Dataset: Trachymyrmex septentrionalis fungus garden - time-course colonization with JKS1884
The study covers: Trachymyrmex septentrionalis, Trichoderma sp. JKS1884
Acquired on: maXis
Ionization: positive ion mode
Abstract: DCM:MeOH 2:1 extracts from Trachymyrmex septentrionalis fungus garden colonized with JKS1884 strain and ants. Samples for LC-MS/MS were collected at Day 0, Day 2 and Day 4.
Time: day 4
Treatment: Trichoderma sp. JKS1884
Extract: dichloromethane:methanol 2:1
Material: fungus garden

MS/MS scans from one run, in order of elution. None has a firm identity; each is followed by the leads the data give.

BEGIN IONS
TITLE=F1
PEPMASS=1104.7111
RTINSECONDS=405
179.0578 5
183.1483 6
265.2560 6
283.1676 5 C12H28O5P+
300.2899 10 C18H38NO2+
301.1479 5
321.3646 5
382.3057 5
388.1607 5
462.1718 5
483.3097 21
574.3080 5
622.0355 9
664.6320 9
682.6352 100 C42H84NO5+
683.6328 45
684.6196 7 C41H82NO6+
684.6570 9
END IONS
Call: Ion formula probably C54H107NO19P+.
Structure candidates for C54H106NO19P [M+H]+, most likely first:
- MIPC-D (C24), CCCCCCCCCCCCCCCCCCCCCC(O)C(O)C(=O)NC(COP(=O)(O)OC1C(O)C(O)C(O)C(O)C1OC1OC(CO)C(O)C(O)C1O)C(O)C(O)CCCCCCCCCCCCCC (0.21)
- something else (0.79)

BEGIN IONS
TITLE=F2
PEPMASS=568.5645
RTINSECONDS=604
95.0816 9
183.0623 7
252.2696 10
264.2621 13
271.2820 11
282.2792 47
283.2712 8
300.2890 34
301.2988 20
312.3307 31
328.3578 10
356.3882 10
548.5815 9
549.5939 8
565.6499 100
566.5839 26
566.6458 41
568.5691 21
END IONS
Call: Ion formula probably C36H74NO3+. Much of the strong signal is not assigned to this ion.

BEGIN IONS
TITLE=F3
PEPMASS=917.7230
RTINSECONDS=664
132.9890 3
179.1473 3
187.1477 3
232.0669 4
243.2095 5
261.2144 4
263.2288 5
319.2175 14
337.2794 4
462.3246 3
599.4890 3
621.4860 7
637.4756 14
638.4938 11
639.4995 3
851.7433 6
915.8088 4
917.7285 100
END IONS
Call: No confident match or formula.
